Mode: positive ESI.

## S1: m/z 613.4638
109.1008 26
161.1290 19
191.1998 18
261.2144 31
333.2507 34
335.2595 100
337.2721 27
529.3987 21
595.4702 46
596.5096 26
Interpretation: Tentative composition C35H65O8+. This scan alone may not settle the call. RT 23.5 min.

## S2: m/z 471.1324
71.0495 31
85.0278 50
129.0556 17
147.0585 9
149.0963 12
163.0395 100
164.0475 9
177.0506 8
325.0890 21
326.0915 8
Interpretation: Reads as metal adduct ion. RT 5.9 min.

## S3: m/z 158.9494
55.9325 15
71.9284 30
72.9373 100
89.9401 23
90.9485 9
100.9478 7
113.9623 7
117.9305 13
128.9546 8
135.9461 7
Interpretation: Reads as inorganic or metal-containing ion. RT 27.8 min.

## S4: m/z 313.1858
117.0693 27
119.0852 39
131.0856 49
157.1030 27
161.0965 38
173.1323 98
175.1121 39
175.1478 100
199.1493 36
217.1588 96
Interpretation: Tentative composition C13H29O8+. This spectrum alone may not be enough to confirm it. Much of the strong signal is not assigned to this ion. RT 8.3 min.

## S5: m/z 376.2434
209.1288 36
210.1361 6
218.1276 10
275.1791 12 C21H23+
292.2021 55
293.1906 44 C21H25O+ loss of CH9NO3
294.1816 14
302.1863 100
303.1945 19 C19H27O3+ loss of C3H7NO
358.2532 13
Interpretation: Tentative composition C22H34NO4+. This scan alone may not settle the call. RT 12.8 min.

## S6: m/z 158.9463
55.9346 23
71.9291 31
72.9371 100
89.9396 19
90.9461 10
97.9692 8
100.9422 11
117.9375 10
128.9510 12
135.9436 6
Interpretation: Reads as inorganic or metal-containing ion. RT 28.0 min.

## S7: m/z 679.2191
137.0580 23 C8H9O2+
175.0751 24 C11H11O2+
177.0536 100 C10H9O3+
178.0567 15
199.0772 4 C13H11O2+
235.2003 4
321.0973 5 C16H17O7+
323.1272 15 C20H19O4+
324.1311 8
339.1119 6
Interpretation: Tentative composition C32H39O16+. Likely class: Cinnamic acids and derivatives. RT 8.6 min.

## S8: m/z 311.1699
107.0863 27 C8H11+
131.0853 48 C10H11+
145.0990 84
147.0806 100 C10H11O+
157.0994 34 C12H13+
159.0816 94 C11H11O+
173.0950 44 C12H13O+
175.1107 92 C12H15O+
187.1460 35 C9H19N2O2+
215.1415 63
Interpretation: Tentative composition C14H23N4O4+. This spectrum alone may not be enough to confirm it. RT 6.7 min.

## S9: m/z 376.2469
209.1307 47
210.1309 12
218.1278 12
275.1800 11 C21H23+
292.2055 64 C21H26N+ loss of CH8O4
293.1878 100 C21H25O+ loss of CH9NO3
294.1887 24
302.1842 100
303.1894 22
358.2503 16
Interpretation: Tentative composition C22H34NO4+. This scan alone may not settle the call. RT 12.9 min.

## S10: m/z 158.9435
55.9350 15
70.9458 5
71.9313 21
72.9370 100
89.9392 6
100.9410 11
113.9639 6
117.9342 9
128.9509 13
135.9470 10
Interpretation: Reads as inorganic or metal-containing ion. RT 27.7 min.

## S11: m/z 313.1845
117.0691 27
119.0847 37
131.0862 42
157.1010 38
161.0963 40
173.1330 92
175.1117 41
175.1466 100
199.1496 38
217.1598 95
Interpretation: Tentative composition C13H29O8+. This spectrum alone may not be enough to confirm it. Much of the strong signal is not assigned to this ion. RT 8.3 min.

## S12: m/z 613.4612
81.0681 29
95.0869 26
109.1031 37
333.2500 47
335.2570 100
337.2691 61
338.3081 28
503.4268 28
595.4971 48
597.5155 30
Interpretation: Tentative composition C35H65O8+. This scan alone may not settle the call. RT 23.5 min.

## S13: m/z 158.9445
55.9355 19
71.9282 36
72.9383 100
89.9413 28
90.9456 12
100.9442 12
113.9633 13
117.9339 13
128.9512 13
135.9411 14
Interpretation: Reads as inorganic or metal-containing ion. RT 27.9 min.

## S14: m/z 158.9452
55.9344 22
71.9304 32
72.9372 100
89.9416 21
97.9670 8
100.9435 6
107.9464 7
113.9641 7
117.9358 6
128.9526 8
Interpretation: Reads as inorganic or metal-containing ion. RT 27.9 min.

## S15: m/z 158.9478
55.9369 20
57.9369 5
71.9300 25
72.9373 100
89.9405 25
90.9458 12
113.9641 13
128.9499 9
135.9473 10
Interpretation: Reads as inorganic or metal-containing ion. RT 27.8 min.

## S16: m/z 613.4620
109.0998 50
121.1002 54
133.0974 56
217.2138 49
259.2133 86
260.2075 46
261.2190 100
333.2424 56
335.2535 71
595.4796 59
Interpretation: Tentative composition C35H65O8+. This scan alone may not settle the call. RT 23.5 min.

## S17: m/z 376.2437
209.1294 40
210.1279 7
275.1753 13
292.2023 76
293.1873 65 C21H25O+ loss of CH9NO3
294.1897 13
302.1853 100
303.1877 21
358.2519 17
359.2538 6
Interpretation: Tentative composition C22H34NO4+. This scan alone may not settle the call. RT 12.9 min.

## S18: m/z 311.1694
109.0653 39 C7H9O+
121.1011 47
149.0949 44 C10H13O+
161.0966 35 C11H13O+
173.0961 81 C12H13O+
173.1299 43 C8H17N2O2+
175.1103 62
187.1476 39
215.1432 100
233.1555 52
Interpretation: Tentative composition C14H23N4O4+. This spectrum alone may not be enough to confirm it. RT 6.2 min.

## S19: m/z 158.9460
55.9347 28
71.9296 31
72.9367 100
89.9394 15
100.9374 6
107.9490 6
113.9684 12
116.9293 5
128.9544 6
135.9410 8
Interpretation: Reads as inorganic or metal-containing ion. RT 27.7 min.

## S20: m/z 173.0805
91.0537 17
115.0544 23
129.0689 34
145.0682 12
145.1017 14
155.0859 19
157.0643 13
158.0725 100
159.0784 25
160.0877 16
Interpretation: Tentative composition C8H13O4+. This spectrum alone may not be enough to confirm it. Much of the strong signal is not assigned to this ion. RT 6.1 min.

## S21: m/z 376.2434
209.1277 34
210.1228 7
219.1247 6
275.1738 15
292.2010 80
293.1873 81 C21H25O+ loss of CH9NO3
294.1856 12 C20H24NO+ loss of C2H10O3
302.1858 100
303.1909 17
358.2480 19
Interpretation: Tentative composition C22H34NO4+. This scan alone may not settle the call. RT 12.8 min.

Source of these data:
Sample origin: Eremophila scoparia
Instrument: micrOTOF-Q II
Study design: Leaf extracts of 291 species and subspecies of the plant tribe Myoporeae, mainly Eremophila, were profiled by untargeted LC-MS/MS to build a molecular network of chemical diversity. Samples are grouped by phylogenetic clade, leaf traits, pollination, distribution and traditional use. Pooled QC samples are included.
Material: leaf extract
Setting: eremean
Phylogenetic clade: h3
Project: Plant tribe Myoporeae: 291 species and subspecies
Keywords: Eremophila, Scrophulariaceae, Myoporeae, diterpenoid, serrulatane, viscidane
Accession: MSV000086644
